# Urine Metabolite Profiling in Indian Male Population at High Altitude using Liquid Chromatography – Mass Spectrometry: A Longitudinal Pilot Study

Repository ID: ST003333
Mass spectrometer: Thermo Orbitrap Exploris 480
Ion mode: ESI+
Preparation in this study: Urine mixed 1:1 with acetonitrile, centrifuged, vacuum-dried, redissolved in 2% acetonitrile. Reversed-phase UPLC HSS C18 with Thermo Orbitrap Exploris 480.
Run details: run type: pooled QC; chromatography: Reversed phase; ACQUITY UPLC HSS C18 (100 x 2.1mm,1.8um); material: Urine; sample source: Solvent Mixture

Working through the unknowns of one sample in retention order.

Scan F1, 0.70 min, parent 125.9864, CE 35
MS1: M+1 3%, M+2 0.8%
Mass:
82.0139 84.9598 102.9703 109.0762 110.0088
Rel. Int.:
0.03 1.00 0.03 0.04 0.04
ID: Likely inorganic or metal-containing ion. A better scan would help confirm this. Estimated probability 0.78.

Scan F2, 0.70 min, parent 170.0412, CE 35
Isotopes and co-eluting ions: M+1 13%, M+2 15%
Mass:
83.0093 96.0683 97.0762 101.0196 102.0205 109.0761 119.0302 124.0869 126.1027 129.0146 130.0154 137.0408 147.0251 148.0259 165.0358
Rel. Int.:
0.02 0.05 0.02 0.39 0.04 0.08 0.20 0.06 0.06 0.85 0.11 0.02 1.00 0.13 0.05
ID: Likely magnesium adduct ion: MgC4H8N3O3+. Estimated probability 0.78.

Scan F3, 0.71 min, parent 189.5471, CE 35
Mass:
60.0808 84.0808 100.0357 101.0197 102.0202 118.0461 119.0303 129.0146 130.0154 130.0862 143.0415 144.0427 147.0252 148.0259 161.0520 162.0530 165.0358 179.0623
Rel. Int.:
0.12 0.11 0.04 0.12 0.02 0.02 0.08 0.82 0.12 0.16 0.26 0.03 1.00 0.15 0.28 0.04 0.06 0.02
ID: No annotation.

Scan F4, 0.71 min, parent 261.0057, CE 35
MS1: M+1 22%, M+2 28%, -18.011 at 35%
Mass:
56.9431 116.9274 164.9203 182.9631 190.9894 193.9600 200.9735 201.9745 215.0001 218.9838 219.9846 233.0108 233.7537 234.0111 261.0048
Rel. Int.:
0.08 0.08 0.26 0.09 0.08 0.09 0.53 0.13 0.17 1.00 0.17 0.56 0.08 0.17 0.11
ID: Likely inorganic or metal-containing ion. A better scan would help confirm this. Estimated probability 0.78.

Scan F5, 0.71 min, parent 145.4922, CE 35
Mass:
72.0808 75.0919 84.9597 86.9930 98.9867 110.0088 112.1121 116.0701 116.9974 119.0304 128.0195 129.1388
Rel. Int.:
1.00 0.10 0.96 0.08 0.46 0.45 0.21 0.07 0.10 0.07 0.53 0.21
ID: No confident match or formula.

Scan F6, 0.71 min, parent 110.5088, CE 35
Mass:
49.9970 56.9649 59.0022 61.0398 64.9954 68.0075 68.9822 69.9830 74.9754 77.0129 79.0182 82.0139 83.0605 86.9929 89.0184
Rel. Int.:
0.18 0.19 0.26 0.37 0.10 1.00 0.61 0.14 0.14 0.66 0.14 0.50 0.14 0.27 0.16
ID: Unassigned.

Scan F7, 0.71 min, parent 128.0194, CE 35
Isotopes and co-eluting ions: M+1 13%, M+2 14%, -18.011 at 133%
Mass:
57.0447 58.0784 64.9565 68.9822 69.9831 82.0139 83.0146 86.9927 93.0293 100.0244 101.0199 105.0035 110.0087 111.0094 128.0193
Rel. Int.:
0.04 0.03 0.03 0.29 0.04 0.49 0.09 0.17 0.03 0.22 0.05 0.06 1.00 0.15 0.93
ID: Likely magnesium adduct ion: MgC3H6NO3+. Estimated probability 0.56.

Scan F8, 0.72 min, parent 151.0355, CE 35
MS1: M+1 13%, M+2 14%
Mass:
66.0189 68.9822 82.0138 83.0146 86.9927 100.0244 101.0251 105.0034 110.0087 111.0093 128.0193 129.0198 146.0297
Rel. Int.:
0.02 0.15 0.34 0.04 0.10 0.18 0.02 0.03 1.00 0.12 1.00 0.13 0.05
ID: Likely magnesium adduct ion: MgC5H7N2O2+. Estimated probability 0.56.

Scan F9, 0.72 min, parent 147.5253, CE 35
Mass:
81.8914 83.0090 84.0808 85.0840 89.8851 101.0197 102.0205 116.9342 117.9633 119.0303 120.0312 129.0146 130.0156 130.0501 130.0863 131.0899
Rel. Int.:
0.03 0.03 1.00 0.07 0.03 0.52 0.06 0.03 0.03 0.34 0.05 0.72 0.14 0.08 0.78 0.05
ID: No confident match or formula.

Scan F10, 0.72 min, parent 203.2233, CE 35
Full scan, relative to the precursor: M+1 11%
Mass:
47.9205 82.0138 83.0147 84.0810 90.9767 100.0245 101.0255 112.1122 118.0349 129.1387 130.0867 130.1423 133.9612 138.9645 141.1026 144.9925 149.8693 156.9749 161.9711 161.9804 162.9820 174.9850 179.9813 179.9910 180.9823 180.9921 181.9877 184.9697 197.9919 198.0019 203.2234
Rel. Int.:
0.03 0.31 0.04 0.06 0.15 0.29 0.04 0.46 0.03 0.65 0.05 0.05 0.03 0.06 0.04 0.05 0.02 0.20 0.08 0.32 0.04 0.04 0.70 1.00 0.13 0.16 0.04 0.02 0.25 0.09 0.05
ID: The ion is C10H27N4+. Much of the strong signal is not assigned to this ion.

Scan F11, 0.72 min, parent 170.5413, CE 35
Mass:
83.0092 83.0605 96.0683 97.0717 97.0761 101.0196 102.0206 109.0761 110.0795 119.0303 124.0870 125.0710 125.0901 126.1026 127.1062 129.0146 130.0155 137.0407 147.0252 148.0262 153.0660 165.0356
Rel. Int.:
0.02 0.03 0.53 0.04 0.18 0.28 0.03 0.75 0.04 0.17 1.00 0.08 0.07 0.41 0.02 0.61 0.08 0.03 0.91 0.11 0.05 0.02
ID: No annotation.

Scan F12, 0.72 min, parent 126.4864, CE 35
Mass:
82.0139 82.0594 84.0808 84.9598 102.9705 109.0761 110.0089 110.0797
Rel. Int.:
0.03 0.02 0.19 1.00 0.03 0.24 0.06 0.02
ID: No annotation.

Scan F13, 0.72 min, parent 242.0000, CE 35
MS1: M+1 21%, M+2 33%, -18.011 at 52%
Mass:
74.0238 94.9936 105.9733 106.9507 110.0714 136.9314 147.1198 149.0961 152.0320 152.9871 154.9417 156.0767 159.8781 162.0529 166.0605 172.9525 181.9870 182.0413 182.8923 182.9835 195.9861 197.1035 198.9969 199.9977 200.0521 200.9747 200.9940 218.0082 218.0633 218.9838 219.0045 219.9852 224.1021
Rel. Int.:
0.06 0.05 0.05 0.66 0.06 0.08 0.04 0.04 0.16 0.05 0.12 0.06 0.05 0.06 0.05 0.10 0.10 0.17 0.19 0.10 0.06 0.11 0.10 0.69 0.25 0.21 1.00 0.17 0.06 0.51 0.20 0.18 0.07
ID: Unknown.

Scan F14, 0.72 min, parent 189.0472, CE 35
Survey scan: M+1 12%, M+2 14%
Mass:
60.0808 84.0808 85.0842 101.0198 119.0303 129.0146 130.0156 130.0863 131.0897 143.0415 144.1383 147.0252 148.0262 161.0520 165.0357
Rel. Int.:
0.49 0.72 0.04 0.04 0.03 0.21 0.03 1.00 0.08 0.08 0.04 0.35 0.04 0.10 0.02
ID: Likely magnesium adduct ion: MgC3H9N4O4+. A better scan would help confirm this. Estimated probability 0.69.

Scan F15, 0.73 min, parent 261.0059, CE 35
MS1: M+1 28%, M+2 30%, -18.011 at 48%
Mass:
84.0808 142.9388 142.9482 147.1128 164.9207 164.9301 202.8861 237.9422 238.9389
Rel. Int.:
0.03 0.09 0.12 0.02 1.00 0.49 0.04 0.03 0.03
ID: Likely inorganic or metal-containing ion. Estimated probability 0.80.

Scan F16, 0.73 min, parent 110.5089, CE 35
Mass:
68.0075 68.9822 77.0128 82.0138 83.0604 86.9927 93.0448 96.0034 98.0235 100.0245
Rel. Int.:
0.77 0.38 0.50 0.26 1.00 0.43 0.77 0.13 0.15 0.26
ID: Unassigned.
